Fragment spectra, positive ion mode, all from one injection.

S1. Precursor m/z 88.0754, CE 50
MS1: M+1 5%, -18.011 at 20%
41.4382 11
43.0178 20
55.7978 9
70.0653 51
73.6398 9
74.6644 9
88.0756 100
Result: C4H10NO+; most likely C4H9NO as [M+H]+. No structure assigned. Elutes at 7.8 min.
Candidates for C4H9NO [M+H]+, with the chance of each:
  Dimethylacetamide, CC(=O)N(C)C 0.12
  3-aminobutan-2-one, CC(=O)C(C)N 0.07
  pyrrolidin-3-ol, OC1CCNC1 0.04
  2-(1-Aziridinyl)ethanol, OCCN1CC1 0.03
  none of these 0.74

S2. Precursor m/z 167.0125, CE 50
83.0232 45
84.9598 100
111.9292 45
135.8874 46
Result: Likely inorganic or metal-containing ion. The spectrum may be mixed. Elutes at 7.8 min.

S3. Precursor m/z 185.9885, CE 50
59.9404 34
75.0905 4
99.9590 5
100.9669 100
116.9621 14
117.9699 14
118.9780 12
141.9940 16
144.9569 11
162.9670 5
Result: Likely inorganic or metal-containing ion. The spectrum may be mixed. Elutes at 7.8 min.

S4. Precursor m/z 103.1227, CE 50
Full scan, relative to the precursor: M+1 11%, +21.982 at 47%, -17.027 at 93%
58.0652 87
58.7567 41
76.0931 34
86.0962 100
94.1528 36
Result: C5H15N2+; most likely C5H14N2 as [M+H]+. No structure assigned. Likely class: Organonitrogen compounds. Elutes at 7.8 min.
Candidates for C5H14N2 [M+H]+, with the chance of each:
  Dimethylaminopropylamine, CN(C)CCCN 0.25
  N-Isopropylethylenediamine, CC(C)NCCN 0.06
  2-N'-ethylpropane-2,2-diamine, CCNC(C)(C)N 0.05
  2-methylbutane-1,1-diamine, CCC(C)C(N)N 0.04
  none of these 0.60

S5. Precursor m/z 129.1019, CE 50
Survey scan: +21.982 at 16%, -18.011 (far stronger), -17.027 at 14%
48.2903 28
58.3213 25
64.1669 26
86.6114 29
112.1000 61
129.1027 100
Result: The ion is C6H13N2O+. This scan alone may not settle the call. Elutes at 8.2 min.

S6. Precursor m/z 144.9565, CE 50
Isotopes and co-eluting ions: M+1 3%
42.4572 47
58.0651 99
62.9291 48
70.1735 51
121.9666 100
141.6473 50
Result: Likely inorganic or metal-containing ion. Elutes at 7.8 min.

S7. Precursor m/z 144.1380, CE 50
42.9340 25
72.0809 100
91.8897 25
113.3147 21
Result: The ion is C8H18NO+. The spectrum may be mixed. Elutes at 8.3 min.

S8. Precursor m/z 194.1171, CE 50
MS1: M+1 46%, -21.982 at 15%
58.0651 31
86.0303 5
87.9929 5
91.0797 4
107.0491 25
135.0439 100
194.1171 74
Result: Losses from the precursor: C3H9N to 135.0439. Elutes at 7.9 min.

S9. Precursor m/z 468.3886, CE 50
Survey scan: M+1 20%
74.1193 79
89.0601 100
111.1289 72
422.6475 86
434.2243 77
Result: Best ion formula, uncertain: C24H54NO7+. Some main peaks are unassigned, so the spectrum may be mixed. Elutes at 8.2 min.

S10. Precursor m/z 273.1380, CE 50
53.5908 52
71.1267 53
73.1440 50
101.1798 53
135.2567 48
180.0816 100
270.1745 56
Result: Best ion formula, uncertain: C19H17N2+. This scan alone may not settle the call. Some main peaks are unassigned, so the spectrum may be mixed. The spectrum may be mixed. Elutes at 8.0 min.

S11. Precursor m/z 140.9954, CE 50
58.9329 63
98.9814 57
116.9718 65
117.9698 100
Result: Likely inorganic or metal-containing ion. The spectrum may be mixed. Elutes at 8.3 min.

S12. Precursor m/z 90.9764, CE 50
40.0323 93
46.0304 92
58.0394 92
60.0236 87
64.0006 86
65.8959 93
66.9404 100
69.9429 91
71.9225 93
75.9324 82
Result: Likely inorganic or metal-containing ion. Elutes at 7.9 min.

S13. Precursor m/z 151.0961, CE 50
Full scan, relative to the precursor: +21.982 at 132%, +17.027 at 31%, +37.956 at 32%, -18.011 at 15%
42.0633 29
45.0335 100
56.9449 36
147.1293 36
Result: C6H15O4+; most likely C6H14O4 as [M+H]+. No structure assigned. Some main peaks are unassigned, so the spectrum may be mixed. Elutes at 8.3 min.

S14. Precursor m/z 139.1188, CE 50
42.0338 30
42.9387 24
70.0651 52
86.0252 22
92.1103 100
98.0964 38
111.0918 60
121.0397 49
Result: Possibly a dimer of the ion at 70.0651. The spectrum may be mixed. Elutes at 8.2 min.

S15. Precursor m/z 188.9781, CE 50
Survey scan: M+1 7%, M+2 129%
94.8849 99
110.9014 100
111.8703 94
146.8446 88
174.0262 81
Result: Likely inorganic or metal-containing ion. Elutes at 8.2 min.

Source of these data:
Instrument: Thermo Orbitrap Exploris 240
Sample: run type: blank
Dataset: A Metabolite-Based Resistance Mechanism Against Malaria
